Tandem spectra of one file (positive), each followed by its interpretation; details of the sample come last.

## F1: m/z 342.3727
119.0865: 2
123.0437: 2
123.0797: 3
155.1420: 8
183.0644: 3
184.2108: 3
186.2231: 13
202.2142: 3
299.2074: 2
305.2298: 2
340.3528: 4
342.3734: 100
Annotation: Best ion formula, uncertain: C22H48NO+. The call may need more than this one scan. It comes off at 6.5 min.

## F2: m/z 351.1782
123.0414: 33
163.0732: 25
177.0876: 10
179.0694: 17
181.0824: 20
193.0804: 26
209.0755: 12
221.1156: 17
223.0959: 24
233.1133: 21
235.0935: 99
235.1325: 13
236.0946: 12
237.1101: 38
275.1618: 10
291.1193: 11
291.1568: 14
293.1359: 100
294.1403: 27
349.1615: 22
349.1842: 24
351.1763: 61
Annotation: C17H28NaO6+; most likely C17H28O6 as [M+Na]+. No structure assigned. It comes off at 10.0 min.
Peak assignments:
- 351.1763 C17H28NaO6+ (precursor)
- 293.1359 C14H22NaO5+ (loss of C3H6O)
- 291.1568 C15H24NaO4+ (loss of C2H4O2)
- 291.1193 C14H20NaO5+ (loss of C3H8O)
- 275.1618 C15H24NaO3+ (loss of C2H4O3)
- 235.0935 C11H16NaO4+
- 233.1133 C12H18NaO3+
- 221.1156 C11H18NaO3+
- 181.0824 C8H14NaO3+
- 177.0876 C9H14NaO2+
- 163.0732 C8H12NaO2+

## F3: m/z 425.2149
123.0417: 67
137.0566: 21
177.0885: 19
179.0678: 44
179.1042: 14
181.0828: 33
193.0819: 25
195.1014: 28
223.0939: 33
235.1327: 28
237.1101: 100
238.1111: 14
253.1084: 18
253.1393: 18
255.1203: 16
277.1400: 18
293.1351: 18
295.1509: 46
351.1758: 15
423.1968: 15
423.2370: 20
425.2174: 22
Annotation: C20H34NaO8+; most likely C20H34O8 as [M+Na]+. No structure assigned. It comes off at 10.1 min.
Peak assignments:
- 425.2174 C20H34NaO8+ (precursor)
- 351.1758 C17H28NaO6+ (loss of C3H6O2)
- 295.1509 C14H24NaO5+
- 293.1351 C14H22NaO5+
- 277.1400 C14H22NaO4+
- 255.1203 C11H20NaO5+
- 253.1084 C13H17O5+
- 223.0939 C10H16NaO4+
- 181.0828 C8H14NaO3+
- 179.1042 C9H16NaO2+
- 179.0678 C8H12NaO3+
- 177.0885 C9H14NaO2+
- 137.0566 C6H10NaO2+

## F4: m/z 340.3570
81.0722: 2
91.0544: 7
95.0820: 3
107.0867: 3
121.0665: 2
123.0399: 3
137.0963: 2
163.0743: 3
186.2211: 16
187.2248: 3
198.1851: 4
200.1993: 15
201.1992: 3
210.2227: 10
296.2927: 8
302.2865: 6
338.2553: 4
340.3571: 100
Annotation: Composition C22H46NO+; not identified further. It comes off at 6.1 min.

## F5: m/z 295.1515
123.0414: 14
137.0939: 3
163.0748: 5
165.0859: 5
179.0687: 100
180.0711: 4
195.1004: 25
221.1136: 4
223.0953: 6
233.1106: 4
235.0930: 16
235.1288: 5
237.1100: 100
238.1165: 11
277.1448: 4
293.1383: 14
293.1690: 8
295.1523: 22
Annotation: Best ion formula, uncertain: C14H24NaO5+. It comes off at 9.7 min.
Peak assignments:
- 295.1523 C14H24NaO5+ (precursor)
- 235.0930 C11H16NaO4+ (loss of C3H8O)
- 179.0687 C8H12NaO3+
- 163.0748 C8H12NaO2+
Structure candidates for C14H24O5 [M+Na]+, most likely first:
- 16% 1,2-bis[(4S)-2,2-dimethyl-1,3-dioxolan-4-yl]but-3-en-2-ol, C=CC(O)(CC1COC(C)(C)O1)C1COC(C)(C)O1
- 84% none of these

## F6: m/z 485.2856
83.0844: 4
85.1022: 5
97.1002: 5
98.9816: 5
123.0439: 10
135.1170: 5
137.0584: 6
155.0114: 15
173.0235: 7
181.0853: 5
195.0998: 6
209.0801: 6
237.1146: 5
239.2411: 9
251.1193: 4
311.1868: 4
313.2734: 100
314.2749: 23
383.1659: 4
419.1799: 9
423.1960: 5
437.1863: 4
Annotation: A weak lead: LPG 16:0, C22H45O9P, [M+H]+. This scan alone may not settle the call. It comes off at 6.7 min.
Peak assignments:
- 313.2734 C19H37O3+
- 209.0801 C11H13O4+
- 181.0853 C10H13O3+
- 155.0114 C3H8O5P+
- 135.1170 C10H15+
- 97.1002 C7H13+
- 85.1022 C6H13+

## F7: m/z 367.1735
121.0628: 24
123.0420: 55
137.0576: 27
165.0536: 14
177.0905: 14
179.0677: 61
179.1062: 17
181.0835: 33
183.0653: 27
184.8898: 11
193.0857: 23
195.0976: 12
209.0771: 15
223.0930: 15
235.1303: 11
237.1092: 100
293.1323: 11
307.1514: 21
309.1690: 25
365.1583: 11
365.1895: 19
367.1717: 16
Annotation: C17H28NaO7+; most likely C17H28O7 as [M+Na]+. No structure assigned. This scan alone may not settle the call. It comes off at 10.1 min.
Peak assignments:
- 367.1717 C17H28NaO7+ (precursor)
- 307.1514 C15H24NaO5+ (loss of C2H4O2)
- 235.1303 C12H20NaO3+
- 223.0930 C10H16NaO4+
- 209.0771 C9H14NaO4+
- 183.0653 C9H11O4+
- 181.0835 C8H14NaO3+
- 179.0677 C8H12NaO3+
- 137.0576 C6H10NaO2+
- 121.0628 C6H10NaO+

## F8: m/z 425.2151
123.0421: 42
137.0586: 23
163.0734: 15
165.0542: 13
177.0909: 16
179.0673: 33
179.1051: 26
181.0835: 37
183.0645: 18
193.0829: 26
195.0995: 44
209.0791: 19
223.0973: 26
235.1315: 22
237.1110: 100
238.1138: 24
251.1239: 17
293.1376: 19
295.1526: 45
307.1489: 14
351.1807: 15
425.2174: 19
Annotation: C20H34NaO8+; most likely C20H34O8 as [M+Na]+. No structure assigned. It comes off at 9.5 min.
Peak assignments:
- 425.2174 C20H34NaO8+ (precursor)
- 293.1376 C14H22NaO5+
- 251.1239 C12H20NaO4+
- 223.0973 C12H15O4+
- 209.0791 C9H14NaO4+
- 195.0995 C9H16NaO3+
- 193.0829 C9H14NaO3+
- 181.0835 C8H14NaO3+
- 179.1051 C9H16NaO2+
- 179.0673 C8H12NaO3+
- 163.0734 C8H12NaO2+
- 137.0586 C6H10NaO2+

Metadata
Sample origin: Rhinoceros unicornis
MS platform: maXis
Study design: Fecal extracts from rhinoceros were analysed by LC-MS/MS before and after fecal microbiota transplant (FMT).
Extract: methanol
Material: feces
Method: maXis C18 UHPLC positive
Data set: SD Zoo - Rhino FMT - Maxis
Repository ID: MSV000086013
